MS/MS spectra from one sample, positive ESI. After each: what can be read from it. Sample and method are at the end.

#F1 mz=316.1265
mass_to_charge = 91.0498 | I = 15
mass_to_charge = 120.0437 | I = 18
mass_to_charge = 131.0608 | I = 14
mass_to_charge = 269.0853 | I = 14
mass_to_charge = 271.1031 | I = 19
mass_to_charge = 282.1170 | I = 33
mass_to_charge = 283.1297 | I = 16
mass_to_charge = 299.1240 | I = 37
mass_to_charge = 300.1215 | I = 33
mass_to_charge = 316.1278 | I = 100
Neutral losses: CH3NO to 271.1031. Retention 8.6 min.

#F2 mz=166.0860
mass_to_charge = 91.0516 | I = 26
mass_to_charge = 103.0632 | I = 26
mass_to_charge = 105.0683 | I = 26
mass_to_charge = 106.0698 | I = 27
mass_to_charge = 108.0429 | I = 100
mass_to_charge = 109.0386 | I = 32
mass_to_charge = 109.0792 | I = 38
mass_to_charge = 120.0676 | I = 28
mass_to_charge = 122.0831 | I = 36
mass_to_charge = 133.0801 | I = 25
Likely formula C9H11NO2 ([M+H]+, ion C9H12NO2+). Some main peaks are unassigned, so the spectrum may be mixed. Retention 8.7 min.

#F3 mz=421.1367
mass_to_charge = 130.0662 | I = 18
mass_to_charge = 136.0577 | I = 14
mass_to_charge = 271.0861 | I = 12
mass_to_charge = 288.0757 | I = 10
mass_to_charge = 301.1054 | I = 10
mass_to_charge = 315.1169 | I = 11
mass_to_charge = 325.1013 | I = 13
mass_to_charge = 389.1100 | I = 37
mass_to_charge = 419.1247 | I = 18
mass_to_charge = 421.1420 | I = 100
Neutral losses: CH4O to 389.1100. Retention 8.9 min.

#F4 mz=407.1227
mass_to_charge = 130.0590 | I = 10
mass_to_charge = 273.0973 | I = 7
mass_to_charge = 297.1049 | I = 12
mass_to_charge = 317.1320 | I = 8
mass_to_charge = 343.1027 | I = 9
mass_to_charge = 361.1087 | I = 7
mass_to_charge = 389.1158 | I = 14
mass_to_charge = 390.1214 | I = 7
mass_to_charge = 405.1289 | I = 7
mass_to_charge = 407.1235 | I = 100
Neutral losses: CH2O2 + H2O to 343.1027. Retention 7.4 min.

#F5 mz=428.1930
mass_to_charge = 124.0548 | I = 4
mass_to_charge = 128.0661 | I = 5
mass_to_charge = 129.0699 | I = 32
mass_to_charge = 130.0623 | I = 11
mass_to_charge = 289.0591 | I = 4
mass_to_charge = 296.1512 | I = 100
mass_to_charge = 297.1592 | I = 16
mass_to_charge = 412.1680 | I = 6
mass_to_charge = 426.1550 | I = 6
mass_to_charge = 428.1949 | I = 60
Neutral losses: C5H8O4 to 296.1512. By mass alone: 129.0699 C10H9+. Retention 7.3 min.

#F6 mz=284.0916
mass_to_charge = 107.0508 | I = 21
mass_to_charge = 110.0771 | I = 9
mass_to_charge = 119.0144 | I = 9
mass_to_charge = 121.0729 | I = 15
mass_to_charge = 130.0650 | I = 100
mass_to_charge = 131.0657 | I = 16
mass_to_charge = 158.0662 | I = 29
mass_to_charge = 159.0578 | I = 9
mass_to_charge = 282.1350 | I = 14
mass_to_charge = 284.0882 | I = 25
By mass alone: 130.0650 C9H8N+. Retention 4.5 min.

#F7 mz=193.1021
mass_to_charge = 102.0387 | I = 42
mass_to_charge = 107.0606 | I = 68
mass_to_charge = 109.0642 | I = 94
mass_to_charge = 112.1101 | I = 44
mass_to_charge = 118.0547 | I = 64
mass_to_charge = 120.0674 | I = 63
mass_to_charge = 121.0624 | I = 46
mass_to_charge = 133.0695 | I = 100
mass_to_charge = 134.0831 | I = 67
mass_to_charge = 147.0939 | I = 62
Neutral losses: C3H9NO2 to 102.0387. Retention 8.2 min.

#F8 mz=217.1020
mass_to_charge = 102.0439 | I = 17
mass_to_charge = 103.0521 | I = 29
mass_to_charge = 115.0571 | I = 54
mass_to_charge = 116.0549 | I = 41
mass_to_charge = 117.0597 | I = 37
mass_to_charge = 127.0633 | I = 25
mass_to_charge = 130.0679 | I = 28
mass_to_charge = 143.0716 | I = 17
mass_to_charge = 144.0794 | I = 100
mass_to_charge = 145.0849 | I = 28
No confident match or formula. Retention 6.1 min.

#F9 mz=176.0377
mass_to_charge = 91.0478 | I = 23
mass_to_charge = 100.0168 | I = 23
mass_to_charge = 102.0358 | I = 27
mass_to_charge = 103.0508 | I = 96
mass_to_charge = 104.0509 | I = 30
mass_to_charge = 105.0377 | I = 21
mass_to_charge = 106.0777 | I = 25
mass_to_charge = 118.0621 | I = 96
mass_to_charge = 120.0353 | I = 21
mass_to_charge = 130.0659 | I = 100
Neutral losses: C2H2O3 to 102.0358. Retention 8.7 min.

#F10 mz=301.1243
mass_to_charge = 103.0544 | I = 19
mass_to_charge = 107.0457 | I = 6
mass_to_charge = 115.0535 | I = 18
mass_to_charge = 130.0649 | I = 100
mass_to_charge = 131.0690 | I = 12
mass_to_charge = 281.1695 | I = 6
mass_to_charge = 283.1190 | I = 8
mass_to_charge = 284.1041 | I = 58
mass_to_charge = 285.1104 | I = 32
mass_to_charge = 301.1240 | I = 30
By mass alone: 130.0649 C9H8N+, 103.0544 C8H7+. Retention 5.9 min.

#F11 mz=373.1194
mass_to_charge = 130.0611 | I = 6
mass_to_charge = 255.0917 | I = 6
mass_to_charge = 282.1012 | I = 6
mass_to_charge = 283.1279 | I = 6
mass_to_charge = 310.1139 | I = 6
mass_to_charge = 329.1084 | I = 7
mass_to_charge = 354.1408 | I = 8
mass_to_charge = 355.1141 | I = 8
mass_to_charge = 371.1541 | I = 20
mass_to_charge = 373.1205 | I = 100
No confident match or formula. Retention 8.5 min.

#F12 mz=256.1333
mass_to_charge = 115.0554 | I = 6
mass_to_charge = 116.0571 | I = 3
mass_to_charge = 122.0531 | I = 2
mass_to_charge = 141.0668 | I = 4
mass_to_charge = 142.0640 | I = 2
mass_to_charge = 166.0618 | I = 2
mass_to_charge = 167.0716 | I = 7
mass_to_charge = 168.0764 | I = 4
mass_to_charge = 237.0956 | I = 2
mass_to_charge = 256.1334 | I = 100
Tentative composition C16H18NO2+. Retention 7.8 min.

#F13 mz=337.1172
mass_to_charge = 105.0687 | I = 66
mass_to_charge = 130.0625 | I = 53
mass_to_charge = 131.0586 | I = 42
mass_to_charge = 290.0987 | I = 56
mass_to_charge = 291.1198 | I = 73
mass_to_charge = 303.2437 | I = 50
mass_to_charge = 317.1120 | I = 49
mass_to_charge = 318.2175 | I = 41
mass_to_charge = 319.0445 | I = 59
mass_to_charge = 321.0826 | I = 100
Neutral losses: HF to 317.1120. Retention 7.0 min.

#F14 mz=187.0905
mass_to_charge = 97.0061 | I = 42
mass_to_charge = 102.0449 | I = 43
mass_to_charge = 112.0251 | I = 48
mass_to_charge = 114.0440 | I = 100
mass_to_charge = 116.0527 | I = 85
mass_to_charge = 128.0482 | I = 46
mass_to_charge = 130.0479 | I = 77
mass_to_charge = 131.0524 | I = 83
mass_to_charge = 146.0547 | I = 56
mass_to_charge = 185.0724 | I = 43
Unassigned. Retention 8.1 min.

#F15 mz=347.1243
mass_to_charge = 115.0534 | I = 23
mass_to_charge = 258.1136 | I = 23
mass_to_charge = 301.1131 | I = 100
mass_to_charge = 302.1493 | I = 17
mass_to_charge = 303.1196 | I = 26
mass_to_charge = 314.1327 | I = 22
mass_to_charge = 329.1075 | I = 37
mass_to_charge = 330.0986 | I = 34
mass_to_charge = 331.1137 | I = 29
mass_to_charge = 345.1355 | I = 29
Neutral losses: NH3 to 330.0986. Retention 8.0 min.

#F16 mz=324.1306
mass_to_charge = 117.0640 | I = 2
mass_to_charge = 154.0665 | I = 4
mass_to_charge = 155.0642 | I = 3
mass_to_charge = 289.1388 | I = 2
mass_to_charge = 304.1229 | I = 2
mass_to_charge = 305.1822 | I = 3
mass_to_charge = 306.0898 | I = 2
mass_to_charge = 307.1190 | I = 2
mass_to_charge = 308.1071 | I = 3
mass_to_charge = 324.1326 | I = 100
Neutral losses: HF to 304.1229. By mass alone: 117.0640 C4H9N2O2+. Retention 8.5 min.

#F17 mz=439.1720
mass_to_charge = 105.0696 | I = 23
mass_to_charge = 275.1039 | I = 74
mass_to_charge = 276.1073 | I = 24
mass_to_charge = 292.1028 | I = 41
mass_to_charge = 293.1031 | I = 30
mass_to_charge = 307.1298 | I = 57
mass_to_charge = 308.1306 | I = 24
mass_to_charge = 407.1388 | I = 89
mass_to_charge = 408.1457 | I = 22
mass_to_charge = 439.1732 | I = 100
Neutral losses: C5H8O4 to 307.1298. Ranked ion formulas (unconfirmed): C20H27N2O9+ (81% of fragment height). Retention 7.4 min.

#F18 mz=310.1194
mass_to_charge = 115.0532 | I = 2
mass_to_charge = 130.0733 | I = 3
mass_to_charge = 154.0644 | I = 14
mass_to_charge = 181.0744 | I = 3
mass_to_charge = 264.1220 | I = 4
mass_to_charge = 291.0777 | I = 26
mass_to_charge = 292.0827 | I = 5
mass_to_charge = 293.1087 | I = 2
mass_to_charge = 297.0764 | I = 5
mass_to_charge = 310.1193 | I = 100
Ranked ion formulas (unconfirmed): C17H16N3O3+ (58% of fragment height). Retention 7.2 min.

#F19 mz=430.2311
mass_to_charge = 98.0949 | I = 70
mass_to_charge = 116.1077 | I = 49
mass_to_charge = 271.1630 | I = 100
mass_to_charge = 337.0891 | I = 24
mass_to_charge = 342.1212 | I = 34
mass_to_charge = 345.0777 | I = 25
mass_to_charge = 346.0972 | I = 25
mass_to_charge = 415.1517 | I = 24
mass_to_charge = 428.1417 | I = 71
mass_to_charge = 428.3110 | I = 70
By mass alone: 98.0949 C6H12N+. Retention 7.9 min.

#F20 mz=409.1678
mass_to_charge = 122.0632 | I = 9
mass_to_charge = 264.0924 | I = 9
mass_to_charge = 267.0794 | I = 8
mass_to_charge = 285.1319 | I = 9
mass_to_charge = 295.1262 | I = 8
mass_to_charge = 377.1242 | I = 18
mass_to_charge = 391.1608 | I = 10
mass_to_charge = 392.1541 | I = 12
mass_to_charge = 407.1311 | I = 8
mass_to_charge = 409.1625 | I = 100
Not annotated. Retention 6.7 min.

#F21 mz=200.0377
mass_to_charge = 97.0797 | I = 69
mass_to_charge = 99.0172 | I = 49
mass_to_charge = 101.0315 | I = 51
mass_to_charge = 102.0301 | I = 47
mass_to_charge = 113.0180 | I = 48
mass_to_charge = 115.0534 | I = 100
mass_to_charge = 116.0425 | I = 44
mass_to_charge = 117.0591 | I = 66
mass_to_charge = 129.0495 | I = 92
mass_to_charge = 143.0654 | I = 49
By mass alone: 99.0172 C3H3N2O2+. Retention 5.1 min.

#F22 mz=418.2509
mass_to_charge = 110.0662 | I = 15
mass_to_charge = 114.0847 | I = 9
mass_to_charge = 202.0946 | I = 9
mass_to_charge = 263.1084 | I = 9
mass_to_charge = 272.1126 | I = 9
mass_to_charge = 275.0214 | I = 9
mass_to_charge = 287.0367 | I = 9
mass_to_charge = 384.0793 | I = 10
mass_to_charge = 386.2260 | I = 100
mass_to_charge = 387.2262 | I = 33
Neutral losses: CH4O to 386.2260. Retention 4.9 min.

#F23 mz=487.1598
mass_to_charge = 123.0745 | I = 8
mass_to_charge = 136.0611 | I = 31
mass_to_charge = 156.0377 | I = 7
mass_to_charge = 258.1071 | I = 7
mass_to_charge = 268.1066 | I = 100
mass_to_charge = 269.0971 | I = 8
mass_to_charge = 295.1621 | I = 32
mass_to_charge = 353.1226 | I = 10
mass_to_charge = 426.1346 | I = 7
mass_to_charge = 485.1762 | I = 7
Ranked ion formulas (unconfirmed): C17H31N2O12S+ (92% of fragment height). Retention 8.2 min.

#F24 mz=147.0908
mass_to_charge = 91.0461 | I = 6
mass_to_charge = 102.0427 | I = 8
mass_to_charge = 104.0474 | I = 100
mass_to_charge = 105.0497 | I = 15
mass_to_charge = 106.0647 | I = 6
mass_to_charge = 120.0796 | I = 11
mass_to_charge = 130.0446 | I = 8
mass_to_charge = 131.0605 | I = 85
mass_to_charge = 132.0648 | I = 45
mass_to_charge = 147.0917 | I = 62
Tentative composition C9H11N2+. The call may need more than this one scan. Retention 6.2 min.
Ranked candidates for C9H10N2 [M+H]+: Dimethylbenzimidazole, Cc1cc2nc[nH]c2cc1C 0.41 | something else 0.59
Assigned peaks: m/z 104.0474 C7H6N+ (C2H5N lost) | m/z 106.0647 C7H8N+ (C2H3N lost) | m/z 120.0796 C8H10N+ (HCN lost) | m/z 131.0605 C8H7N2+ (CH4 lost) | m/z 147.0917 C9H11N2+ (precursor)

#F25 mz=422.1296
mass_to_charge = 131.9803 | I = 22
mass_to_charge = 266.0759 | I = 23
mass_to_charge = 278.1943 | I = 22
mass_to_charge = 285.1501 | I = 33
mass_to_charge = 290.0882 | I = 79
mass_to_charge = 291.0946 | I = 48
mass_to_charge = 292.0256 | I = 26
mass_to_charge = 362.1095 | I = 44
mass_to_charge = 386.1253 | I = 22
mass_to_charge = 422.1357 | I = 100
Neutral losses: C2H4O2 to 362.1095, C5H8O4 to 290.0882. Retention 4.9 min.

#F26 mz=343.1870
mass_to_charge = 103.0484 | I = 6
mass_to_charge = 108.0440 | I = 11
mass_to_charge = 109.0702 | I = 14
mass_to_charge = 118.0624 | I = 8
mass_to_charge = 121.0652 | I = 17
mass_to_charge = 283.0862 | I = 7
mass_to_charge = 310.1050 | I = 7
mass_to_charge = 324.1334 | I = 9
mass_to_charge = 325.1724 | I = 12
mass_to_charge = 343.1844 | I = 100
Neutral losses: H2O to 325.1724. By mass alone: 103.0484 C3H7N2O2+. Retention 6.3 min.

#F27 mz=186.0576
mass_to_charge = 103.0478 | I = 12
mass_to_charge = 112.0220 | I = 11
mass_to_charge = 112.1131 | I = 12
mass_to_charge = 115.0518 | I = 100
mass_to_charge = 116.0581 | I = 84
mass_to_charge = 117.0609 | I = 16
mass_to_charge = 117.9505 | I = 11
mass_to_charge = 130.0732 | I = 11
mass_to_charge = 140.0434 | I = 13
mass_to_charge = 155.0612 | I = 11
Unknown. Retention 7.2 min.

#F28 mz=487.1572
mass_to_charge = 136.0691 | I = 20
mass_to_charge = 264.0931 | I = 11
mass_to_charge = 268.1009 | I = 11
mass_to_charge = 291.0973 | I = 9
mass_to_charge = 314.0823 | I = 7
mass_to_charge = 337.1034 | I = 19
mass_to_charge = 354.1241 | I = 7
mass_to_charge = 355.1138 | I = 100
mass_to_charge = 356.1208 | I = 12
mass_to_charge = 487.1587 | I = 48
Tentative composition C23H28NaO10+. Retention 6.5 min.
Assigned peaks: m/z 291.0973 C17H16NaO3+ | m/z 355.1138 C18H20NaO6+

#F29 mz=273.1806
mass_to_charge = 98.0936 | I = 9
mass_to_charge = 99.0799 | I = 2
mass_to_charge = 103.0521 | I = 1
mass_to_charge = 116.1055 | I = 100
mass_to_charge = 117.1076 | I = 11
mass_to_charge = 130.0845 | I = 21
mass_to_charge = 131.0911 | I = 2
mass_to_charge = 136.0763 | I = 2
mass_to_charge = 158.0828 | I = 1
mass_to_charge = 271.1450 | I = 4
Tentative composition C13H25N2O4+. Class: Carboxylic acids and derivatives. Retention 8.4 min.
Assigned peaks: m/z 116.1055 C6H14NO+ | m/z 130.0845 C6H12NO2+

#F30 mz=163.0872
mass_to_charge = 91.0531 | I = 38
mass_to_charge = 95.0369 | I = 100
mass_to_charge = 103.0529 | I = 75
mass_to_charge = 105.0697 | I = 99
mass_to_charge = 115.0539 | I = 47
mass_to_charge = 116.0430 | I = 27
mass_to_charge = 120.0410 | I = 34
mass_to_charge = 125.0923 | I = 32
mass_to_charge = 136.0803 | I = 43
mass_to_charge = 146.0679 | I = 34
Ranked ion formulas (unconfirmed): C9H11N2O+ (55% of fragment height). Top candidate: [M+H]+ of C9H10N2O. If C9H11N2O+: peaks explained: 105.0697 C8H9+, 103.0529 C8H7+, 91.0531 C7H7+. Retention 6.6 min.

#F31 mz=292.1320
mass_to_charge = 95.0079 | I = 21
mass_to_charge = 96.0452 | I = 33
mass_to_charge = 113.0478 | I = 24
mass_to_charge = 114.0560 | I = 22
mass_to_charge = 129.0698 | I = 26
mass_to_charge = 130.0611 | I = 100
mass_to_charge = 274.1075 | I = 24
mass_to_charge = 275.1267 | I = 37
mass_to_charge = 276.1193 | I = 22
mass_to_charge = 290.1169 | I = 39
By mass alone: 129.0698 C10H9+, 114.0560 C5H8NO2+. Retention 8.9 min.

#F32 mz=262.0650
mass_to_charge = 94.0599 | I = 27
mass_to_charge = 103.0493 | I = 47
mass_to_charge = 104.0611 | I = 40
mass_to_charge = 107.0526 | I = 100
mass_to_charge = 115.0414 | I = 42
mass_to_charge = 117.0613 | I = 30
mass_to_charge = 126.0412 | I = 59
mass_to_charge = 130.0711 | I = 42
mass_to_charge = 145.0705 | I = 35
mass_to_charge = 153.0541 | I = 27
Ranked ion formulas (unconfirmed): C12H12N3O2S+ (65% of fragment height). Retention 6.1 min.

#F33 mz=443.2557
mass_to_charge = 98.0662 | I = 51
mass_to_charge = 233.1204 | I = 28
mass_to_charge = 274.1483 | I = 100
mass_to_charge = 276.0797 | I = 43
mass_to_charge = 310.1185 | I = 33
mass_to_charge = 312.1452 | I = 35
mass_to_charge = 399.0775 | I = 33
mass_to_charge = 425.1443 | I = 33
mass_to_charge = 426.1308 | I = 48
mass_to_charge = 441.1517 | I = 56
Unassigned. Retention 7.8 min.

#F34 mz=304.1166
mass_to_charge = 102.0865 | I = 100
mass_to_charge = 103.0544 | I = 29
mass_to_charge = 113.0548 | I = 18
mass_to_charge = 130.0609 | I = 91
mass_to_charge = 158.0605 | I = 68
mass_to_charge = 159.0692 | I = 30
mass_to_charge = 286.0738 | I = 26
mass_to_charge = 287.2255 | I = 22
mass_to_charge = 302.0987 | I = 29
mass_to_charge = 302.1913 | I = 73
Neutral losses: C6H10O4 to 158.0605. By mass alone: 103.0544 C8H7+. Retention 4.3 min.

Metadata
Organism or sample type: Bacteria (unidentified marine isolate)
Instrument: micrOTOF-Q II
Study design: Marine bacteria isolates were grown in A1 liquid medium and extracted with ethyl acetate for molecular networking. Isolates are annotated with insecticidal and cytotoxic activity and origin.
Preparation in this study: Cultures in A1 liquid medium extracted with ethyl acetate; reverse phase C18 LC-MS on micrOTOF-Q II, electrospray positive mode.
Sample: extract: ethyl acetate; medium: A1 liquid medium; material: bacterial culture extract; method: C18 reverse phase, ESI positive, micrOTOF-Q II; insecticidal activity class: C
Study: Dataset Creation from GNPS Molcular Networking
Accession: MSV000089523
